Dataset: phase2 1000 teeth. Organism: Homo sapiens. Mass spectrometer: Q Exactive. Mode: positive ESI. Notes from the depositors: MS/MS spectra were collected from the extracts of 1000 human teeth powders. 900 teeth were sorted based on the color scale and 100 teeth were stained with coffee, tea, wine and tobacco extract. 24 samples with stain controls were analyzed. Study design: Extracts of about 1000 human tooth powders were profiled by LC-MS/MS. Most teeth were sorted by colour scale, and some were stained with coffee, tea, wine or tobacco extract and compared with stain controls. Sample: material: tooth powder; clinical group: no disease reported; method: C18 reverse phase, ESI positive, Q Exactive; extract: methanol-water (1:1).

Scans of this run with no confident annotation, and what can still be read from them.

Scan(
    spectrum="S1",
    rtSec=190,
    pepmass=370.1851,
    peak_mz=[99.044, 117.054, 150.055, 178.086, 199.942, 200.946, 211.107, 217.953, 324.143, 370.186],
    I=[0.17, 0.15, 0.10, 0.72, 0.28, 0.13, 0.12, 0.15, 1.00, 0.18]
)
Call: Mass differences fit C2H6O to 324.143. Low-mass fragments fit 117.054 C5H9O3+, 99.044 C5H7O2+. Tentative formulas, best first: C18H28NO7+, score 0.37.

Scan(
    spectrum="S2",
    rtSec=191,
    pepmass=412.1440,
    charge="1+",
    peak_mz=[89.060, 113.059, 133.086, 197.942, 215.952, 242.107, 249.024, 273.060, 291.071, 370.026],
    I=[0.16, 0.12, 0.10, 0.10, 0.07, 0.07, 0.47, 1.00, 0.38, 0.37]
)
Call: Low-mass fragments fit 133.086 C6H13O3+, 113.059 C6H9O2+, 89.060 C4H9O2+.

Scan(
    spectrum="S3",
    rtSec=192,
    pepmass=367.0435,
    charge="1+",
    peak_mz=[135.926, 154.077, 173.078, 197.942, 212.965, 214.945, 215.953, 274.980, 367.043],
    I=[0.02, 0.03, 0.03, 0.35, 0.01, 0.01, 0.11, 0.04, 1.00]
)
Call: Likely inorganic or metal-containing ion. Confidence 0.80.

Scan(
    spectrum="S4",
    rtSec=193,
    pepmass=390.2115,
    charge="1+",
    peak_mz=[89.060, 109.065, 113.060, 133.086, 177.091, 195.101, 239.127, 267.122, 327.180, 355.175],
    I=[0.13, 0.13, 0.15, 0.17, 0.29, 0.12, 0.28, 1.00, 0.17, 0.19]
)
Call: Ion C18H32NO8+, likely [M+NH4]+ of C18H28O8; structure open. Confidence 0.86.
Annotated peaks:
89.060 C4H9O2+
109.065 C7H9O+
113.060 C6H9O2+
133.086 C6H13O3+
177.091 C11H13O2+
195.101 C11H15O3+
239.127 C13H19O4+
327.180 C17H27O6+
355.175 C18H27O7+

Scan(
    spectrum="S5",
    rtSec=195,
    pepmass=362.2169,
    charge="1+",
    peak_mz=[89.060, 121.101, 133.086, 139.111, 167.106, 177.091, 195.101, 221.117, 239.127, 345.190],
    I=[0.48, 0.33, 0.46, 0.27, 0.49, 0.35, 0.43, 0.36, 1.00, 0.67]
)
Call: Ion C17H32NO7+, likely [M+NH4]+ of C17H28O7; structure open. Confidence 0.84.
Annotated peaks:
89.060 C4H9O2+
121.101 C9H13+
133.086 C6H13O3+
139.111 C9H15O+
167.106 C10H15O2+
177.091 C11H13O2+
195.101 C11H15O3+
345.190 C17H29O7+

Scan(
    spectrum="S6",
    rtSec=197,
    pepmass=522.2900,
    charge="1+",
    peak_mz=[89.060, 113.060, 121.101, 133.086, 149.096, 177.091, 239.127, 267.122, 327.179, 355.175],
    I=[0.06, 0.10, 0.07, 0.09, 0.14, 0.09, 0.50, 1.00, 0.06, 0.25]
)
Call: Ion C24H44NO11+, likely [M+NH4]+ of C24H40O11; structure open. Confidence 0.84.
Annotated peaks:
89.060 C4H9O2+
113.060 C6H9O2+
121.101 C9H13+
133.086 C6H13O3+
149.096 C10H13O+
177.091 C11H13O2+
239.127 C13H19O4+
267.122 C14H19O5+
327.179 C17H27O6+

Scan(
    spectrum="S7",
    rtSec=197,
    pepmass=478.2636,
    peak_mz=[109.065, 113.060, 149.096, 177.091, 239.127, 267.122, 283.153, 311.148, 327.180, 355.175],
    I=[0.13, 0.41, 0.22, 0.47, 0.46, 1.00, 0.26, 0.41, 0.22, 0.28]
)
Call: Low-mass fragments fit 149.096 C10H13O+, 113.060 C6H9O2+, 109.065 C7H9O+.

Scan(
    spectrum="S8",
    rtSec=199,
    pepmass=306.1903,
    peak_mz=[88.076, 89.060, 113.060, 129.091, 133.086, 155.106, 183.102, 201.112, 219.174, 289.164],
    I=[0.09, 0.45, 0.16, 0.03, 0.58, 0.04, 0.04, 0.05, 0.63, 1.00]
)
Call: Ion C14H28NO6+, likely [M+NH4]+ of C14H24O6; structure open. Confidence 0.74.
Candidates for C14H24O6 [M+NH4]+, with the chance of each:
O=C1CCCCCCC(=O)OCCOCCOCCO1 (in silico) (9%)
1,4,7,10,13,16-hexaoxacycloicos-18-yne, C1#CCOCCOCCOCCOCCOCCOC1 (5%)
CC1(C)C(=O)OCCOCCOCCOC(=O)C1(C)C (in silico) (4%)
none of these (82%)
Annotated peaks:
89.060 C4H9O2+
113.060 C6H9O2+
133.086 C6H13O3+
201.112 C10H17O4+
289.164 C14H25O6+

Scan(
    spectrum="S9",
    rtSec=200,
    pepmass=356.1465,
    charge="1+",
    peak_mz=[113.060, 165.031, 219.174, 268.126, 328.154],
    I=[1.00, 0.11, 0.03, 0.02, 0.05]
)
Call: Best ion formula, uncertain: C15H27KNO6+. This ion alone may not settle the call. Confidence 0.74.
Annotated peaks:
113.060 C6H9O2+
165.031 C7H10KO2+

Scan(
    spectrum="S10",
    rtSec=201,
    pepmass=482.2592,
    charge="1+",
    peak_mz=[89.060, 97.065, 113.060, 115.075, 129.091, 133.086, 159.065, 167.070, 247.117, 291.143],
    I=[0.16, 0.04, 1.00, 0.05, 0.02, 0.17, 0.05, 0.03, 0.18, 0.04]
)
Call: Tentative formulas, best first: C21H40NO11+, score 0.84. Top candidate: [M+NH4]+ of C21H36O11. If C21H40NO11+: peaks explained: 247.117 C11H19O6+, 159.065 C7H11O4+, 133.086 C6H13O3+, 115.075 C6H11O2+, 113.060 C6H9O2+, 89.060 C4H9O2+.

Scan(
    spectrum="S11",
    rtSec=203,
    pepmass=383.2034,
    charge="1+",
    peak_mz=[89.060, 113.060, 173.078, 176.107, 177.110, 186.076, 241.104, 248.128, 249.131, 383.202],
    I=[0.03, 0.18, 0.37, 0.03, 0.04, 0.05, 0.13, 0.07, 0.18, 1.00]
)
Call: Ion C18H32NaO7+, likely [M+Na]+ of C18H32O7; structure open. Confidence 0.82.
Annotated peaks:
89.060 C4H9O2+
113.060 C6H9O2+
173.078 C6H14NaO4+
241.104 C10H18NaO5+
383.202 C18H32NaO7+ (precursor)

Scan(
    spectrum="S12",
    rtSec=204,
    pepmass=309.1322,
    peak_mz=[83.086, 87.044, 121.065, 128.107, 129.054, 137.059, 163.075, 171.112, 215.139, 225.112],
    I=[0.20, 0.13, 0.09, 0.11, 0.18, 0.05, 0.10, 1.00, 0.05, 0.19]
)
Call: Low-mass fragments fit 171.112 C8H15N2O2+, 129.054 C6H9O3+, 128.107 C7H14NO+, 121.065 C8H9O+, 87.044 C4H7O2+, 83.086 C6H11+.

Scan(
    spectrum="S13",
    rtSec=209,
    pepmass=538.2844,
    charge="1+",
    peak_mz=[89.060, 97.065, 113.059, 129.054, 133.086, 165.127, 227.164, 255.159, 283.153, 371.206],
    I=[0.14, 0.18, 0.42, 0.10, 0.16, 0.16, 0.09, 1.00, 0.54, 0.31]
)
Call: Best ion formula, uncertain: C24H44NO12+. Confidence 0.58.
Annotated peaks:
89.060 C4H9O2+
97.065 C6H9O+
113.059 C6H9O2+
129.054 C6H9O3+
133.086 C6H13O3+
165.127 C11H17O+
227.164 C13H23O3+
255.159 C14H23O4+
283.153 C15H23O5+
371.206 C19H31O7+

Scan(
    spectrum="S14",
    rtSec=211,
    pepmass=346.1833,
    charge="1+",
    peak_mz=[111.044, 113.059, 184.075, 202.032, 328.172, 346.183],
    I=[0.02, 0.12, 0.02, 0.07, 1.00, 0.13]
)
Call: Best ion formula, uncertain: C20H28NO2S+. Confidence 0.79.
Annotated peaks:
113.059 C6H9O2+
202.032 C11H8NOS+
328.172 C20H26NOS+
346.183 C20H28NO2S+ (precursor)

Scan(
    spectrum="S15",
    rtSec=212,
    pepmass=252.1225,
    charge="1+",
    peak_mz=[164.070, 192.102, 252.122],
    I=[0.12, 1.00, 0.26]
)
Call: Ion C13H18NO4+, likely [M+H]+ of C13H17NO4; structure open. Confidence 0.89.
Annotated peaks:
164.070 C9H10NO2+
192.102 C11H14NO2+
252.122 C13H18NO4+ (precursor)
